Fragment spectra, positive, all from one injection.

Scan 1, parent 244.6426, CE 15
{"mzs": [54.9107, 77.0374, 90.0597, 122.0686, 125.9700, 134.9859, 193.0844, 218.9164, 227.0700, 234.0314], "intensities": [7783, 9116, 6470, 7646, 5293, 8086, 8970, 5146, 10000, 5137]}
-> No confident match or formula. tR 13.4 min.

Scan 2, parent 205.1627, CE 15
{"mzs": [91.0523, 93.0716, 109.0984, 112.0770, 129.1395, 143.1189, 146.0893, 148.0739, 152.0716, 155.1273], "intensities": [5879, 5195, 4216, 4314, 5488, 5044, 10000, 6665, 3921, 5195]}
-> Losses from the precursor: C3H9N to 146.0893. Fragments with one fitting formula: 129.1395 C7H17N2+. tR 13.4 min.

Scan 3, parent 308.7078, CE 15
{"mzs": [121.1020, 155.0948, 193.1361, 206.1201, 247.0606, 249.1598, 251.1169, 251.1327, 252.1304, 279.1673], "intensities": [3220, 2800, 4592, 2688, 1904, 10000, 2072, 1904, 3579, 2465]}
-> Not annotated. The spectrum may be mixed. tR 13.4 min.

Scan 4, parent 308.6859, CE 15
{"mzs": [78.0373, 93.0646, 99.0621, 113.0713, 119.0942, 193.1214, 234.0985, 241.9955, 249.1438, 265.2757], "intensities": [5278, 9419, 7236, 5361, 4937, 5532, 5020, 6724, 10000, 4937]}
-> Not annotated. The spectrum may be mixed. tR 13.2 min.

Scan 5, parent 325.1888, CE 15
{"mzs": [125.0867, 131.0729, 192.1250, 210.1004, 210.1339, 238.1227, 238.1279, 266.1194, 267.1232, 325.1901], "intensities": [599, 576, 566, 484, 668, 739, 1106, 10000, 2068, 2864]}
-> Candidate ion formulas, none certain: C20H25N2O2+ 0.31. tR 13.1 min.

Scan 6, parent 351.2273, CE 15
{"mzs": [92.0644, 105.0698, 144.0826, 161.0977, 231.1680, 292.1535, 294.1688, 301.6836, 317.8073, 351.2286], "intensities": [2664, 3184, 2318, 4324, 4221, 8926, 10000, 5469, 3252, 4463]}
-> Losses from the precursor: C3H9N to 292.1535. tR 13.5 min.

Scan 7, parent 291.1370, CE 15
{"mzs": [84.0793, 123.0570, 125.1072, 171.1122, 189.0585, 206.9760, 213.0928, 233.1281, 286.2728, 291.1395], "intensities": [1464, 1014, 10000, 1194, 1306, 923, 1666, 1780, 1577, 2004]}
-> Fragments with one fitting formula: 84.0793 C5H10N+. Candidate ion formulas, none certain: C12H23N2O4S+ 0.23. tR 13.3 min.

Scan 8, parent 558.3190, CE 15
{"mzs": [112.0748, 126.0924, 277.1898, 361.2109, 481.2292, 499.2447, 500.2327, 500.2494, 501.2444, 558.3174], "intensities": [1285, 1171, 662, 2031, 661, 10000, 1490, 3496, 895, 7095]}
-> Losses from the precursor: C3H9N to 499.2447. Fragments with one fitting formula: 126.0924 C7H12NO+. tR 13.5 min.

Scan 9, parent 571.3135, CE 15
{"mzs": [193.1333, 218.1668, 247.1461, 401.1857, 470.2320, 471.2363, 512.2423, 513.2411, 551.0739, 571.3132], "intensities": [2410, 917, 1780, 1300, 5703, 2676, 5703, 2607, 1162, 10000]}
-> Losses from the precursor: C3H9N to 512.2423. tR 13.4 min.

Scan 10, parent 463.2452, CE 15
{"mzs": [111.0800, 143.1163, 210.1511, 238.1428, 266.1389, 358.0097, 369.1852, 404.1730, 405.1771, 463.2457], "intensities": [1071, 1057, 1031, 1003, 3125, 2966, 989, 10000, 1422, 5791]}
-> Losses from the precursor: C3H9N to 404.1730. tR 13.4 min.

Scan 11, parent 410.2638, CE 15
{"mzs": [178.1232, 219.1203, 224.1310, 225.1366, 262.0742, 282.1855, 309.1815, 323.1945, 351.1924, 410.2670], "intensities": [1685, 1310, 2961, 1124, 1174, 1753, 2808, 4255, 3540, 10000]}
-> Losses from the precursor: C3H9N to 351.1924. Candidate ion formulas, none certain: C21H36N3O5+ 0.14. tR 13.4 min.

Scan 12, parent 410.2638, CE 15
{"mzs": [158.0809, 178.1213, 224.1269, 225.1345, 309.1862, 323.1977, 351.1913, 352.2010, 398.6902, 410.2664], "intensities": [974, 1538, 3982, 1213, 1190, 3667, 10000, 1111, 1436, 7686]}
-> Losses from the precursor: C3H9N to 351.1913. Candidate ion formulas, none certain: C19H41NO6P+ 0.24; C21H36N3O5+ 0.16. tR 13.4 min.

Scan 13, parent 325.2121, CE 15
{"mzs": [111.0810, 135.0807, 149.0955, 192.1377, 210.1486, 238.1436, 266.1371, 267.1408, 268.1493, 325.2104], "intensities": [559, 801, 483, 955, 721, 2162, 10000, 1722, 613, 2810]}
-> Losses from the precursor: C3H9N to 266.1371. Candidate ion formulas, none certain: C17H29N2O4+ 0.52. Top candidate: [M+H]+ of C17H28N2O4. Assuming C17H29N2O4+: fragment formulas: 266.1371 C14H20NO4+, 238.1436 C13H20NO3+, 210.1486 C12H20NO2+, 192.1377 C12H18NO+, 149.0955 C10H13O+, 135.0807 C9H11O+, 111.0810 C7H11O+. tR 13.5 min.

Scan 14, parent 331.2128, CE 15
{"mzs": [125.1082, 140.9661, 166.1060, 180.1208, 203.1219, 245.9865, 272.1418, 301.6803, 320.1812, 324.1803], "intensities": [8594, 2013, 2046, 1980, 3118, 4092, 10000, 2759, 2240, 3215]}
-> Fragments with one fitting formula: 125.1082 C7H13N2+. tR 13.3 min.

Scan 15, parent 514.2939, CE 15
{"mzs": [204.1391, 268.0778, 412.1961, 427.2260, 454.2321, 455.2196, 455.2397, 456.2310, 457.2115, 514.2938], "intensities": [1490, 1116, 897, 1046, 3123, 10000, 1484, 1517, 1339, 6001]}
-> Losses from the precursor: C3H9N to 455.2196. tR 13.4 min.

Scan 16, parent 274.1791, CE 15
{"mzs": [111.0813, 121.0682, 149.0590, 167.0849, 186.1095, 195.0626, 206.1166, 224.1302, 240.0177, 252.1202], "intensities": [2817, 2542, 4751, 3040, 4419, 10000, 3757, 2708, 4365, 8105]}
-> Losses from the precursor: C5H8 to 206.1166. tR 13.4 min.

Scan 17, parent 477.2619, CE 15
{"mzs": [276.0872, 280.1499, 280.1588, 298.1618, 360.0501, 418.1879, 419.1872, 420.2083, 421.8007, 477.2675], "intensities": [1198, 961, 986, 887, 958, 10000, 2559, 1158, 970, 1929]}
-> Losses from the precursor: C3H9N to 418.1879. tR 13.4 min.

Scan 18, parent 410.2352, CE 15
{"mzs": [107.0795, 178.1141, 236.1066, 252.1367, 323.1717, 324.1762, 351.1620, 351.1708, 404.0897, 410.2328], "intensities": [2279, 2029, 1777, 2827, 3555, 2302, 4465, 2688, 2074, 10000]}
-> Losses from the precursor: C3H9N to 351.1620. Fragments with one fitting formula: 107.0795 C3H11N2O2+. tR 13.1 min.

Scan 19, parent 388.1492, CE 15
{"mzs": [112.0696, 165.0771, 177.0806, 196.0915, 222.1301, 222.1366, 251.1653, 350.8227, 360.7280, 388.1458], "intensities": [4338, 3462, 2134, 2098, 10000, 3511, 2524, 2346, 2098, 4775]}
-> No confident match or formula. tR 13.2 min.

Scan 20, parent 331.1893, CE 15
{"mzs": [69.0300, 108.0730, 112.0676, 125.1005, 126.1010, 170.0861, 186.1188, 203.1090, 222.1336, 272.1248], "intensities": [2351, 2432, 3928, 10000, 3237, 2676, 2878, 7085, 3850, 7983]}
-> Reads as multiply charged ion. Another ion of the same compound would help confirm this. tR 13.2 min.

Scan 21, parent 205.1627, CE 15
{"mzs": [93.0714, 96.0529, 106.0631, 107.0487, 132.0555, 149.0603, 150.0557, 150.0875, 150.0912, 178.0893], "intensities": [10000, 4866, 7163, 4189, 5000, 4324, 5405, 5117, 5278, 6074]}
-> Not annotated. tR 13.4 min.

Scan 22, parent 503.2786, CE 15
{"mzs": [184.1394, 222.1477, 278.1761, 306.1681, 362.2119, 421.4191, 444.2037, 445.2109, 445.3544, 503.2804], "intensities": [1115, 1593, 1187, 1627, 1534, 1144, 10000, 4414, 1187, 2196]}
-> Losses from the precursor: C3H9N to 444.2037. tR 13.5 min.

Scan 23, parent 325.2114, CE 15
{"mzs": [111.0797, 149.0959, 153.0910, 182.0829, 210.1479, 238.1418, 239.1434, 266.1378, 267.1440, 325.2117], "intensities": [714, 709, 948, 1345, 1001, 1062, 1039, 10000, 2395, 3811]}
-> Losses from the precursor: C3H9N to 266.1378. Candidate ion formulas, none certain: C17H29N2O4+ 0.36. tR 13.3 min.

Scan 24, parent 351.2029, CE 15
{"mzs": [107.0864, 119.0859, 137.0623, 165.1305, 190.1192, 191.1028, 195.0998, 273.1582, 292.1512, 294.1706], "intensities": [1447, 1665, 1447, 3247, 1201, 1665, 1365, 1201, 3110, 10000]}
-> Losses from the precursor: C6H6 to 273.1582. Fragments with one fitting formula: 107.0864 C8H11+. tR 13.3 min.

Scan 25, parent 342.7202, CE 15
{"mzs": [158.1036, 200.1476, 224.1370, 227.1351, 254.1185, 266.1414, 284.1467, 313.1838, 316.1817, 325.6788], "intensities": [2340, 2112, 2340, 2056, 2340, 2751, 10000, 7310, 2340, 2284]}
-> Unassigned. The spectrum may be mixed. tR 13.4 min.

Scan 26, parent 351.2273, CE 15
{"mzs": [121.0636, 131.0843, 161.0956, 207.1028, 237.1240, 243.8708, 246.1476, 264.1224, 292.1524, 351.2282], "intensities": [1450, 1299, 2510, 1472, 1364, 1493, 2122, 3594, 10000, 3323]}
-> Losses from the precursor: C3H9N to 292.1524. Candidate ion formulas, none certain: C19H31N2O4+ 0.35. tR 13.5 min.

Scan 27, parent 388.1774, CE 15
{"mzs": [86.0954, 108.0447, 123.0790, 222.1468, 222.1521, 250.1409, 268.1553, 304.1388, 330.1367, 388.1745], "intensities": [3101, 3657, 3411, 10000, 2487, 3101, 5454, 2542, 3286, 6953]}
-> Fragments with one fitting formula: 86.0954 C5H12N+. tR 13.5 min.

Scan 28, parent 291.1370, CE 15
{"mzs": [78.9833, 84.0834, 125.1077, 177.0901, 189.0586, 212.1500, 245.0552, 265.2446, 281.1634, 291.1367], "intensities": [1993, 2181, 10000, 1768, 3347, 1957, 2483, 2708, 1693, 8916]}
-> Fragments with one fitting formula: 125.1077 C7H13N2+. Candidate ion formulas, none certain: C12H23N2O4S+ 0.20. tR 13.3 min.

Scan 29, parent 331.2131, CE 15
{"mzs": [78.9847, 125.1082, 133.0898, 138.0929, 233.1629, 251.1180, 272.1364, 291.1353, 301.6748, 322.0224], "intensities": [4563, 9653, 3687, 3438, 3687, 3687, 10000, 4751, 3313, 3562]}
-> Losses from the precursor: C3H9N to 272.1364. Fragments with one fitting formula: 125.1082 C7H13N2+. tR 13.5 min.

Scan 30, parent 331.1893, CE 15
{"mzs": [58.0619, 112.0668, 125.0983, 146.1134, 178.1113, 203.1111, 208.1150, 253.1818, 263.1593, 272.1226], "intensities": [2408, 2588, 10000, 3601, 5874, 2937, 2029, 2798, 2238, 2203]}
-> Reads as multiply charged ion. Another ion of the same compound would help confirm this. tR 13.1 min.

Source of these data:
Instrument: Waters SYNAPT G2-S
